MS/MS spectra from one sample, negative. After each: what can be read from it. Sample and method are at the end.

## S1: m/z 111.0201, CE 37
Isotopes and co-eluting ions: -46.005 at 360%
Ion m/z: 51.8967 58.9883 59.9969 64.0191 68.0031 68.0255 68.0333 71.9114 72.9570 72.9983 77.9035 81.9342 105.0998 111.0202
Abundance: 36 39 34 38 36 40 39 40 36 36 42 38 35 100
Best ion formula, uncertain: C4H3N2O2-. Much of the strong signal is not assigned to this ion. tR 1655 s.

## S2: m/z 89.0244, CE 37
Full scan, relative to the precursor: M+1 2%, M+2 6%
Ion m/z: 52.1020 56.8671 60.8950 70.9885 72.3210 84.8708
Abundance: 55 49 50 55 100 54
Ion formula C3H5O3-; adduct and structure open. Much of the strong signal is not assigned to this ion. tR 1655 s.

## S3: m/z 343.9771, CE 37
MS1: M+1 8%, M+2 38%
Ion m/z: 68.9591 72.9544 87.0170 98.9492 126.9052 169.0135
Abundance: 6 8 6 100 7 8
Candidate ion formulas, none certain: C13H5ClF2NO6- 0.13. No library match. tR 1657 s.

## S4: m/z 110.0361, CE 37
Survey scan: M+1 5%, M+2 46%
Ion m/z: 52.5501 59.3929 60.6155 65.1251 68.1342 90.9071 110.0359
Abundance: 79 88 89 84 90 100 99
Ion formula C4H4N3O-; adduct and structure open. This ion alone may not settle the call. Much of the strong signal is not assigned to this ion. tR 1660 s.

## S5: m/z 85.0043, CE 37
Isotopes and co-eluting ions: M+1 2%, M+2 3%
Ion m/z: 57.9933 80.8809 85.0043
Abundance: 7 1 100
Likely formula C2H2N2O2 ([M-H]-, ion C2HN2O2-). tR 1660 s.
Assigned peaks: 57.9933 CNO2- (loss of HCN) | 85.0043 C2HN2O2- (precursor)

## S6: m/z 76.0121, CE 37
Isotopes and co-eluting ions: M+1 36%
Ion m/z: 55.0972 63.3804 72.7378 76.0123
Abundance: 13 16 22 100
Ion formula C2H3O3-; adduct and structure open. The selected precursor is its M+1 isotope peak. tR 1661 s.

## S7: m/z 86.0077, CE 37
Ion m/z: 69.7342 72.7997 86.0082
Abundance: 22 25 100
Ion formula C2HN2O2-; adduct and structure open. The selected precursor is its M+1 isotope peak. tR 1663 s.

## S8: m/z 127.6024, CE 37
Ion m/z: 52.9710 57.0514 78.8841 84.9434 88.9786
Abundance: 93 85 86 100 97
Reads as inorganic or metal-containing ion. The spectrum may be mixed. tR 1664 s.

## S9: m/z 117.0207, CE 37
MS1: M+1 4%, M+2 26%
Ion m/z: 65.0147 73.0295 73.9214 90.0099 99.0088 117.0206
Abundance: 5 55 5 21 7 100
Losses from the precursor: HCN to 90.0099. No formula scored well. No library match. tR 1666 s.

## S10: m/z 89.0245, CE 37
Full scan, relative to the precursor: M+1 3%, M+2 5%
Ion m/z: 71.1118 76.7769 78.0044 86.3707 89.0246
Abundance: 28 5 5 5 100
Best ion formula, uncertain: C3H5O3-. A better scan would help confirm this. tR 1667 s.

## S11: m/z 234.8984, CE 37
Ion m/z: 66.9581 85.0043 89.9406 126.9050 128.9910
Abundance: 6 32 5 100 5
Reads as inorganic or metal-containing ion. tR 1670 s.

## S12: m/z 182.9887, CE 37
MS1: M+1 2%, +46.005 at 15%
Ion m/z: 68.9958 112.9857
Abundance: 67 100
Best ion formula, uncertain: C3HF6O2-. tR 1678 s.
Assigned peaks: 68.9958 CF3- | 112.9857 C2F3O2- (loss of CHF3)

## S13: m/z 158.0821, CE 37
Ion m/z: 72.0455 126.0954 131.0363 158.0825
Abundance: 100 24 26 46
Likely formula C7H13NO3 ([M-H]-, ion C7H12NO3-). tR 1680 s.
Assigned peaks: 72.0455 C3H6NO- (loss of C4H6O2) | 158.0825 C7H12NO3- (precursor)

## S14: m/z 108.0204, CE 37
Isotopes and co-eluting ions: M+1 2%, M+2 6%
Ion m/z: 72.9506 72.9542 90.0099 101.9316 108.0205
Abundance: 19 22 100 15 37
Likely formula C4H3N3O ([M-H]-, ion C4H2N3O-). tR 1682 s.
Assigned peaks: 90.0099 C4N3- (loss of H2O) | 108.0205 C4H2N3O- (precursor)

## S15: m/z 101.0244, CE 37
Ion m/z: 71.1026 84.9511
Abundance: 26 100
Best ion formula, uncertain: C4H5O3-. The spectrum may be mixed. tR 1683 s.

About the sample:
Species: Mus musculus
Instrument: Thermo Q Exactive Plus Orbitrap
Treatment: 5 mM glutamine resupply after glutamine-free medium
Genotype: GLS2 knockout
Time: 60 min after glutamine
Material: primary hepatocytes
This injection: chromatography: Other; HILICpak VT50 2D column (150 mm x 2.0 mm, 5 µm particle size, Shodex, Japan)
Study: GLS2KO vs WT mouse hepatocytes
Accession: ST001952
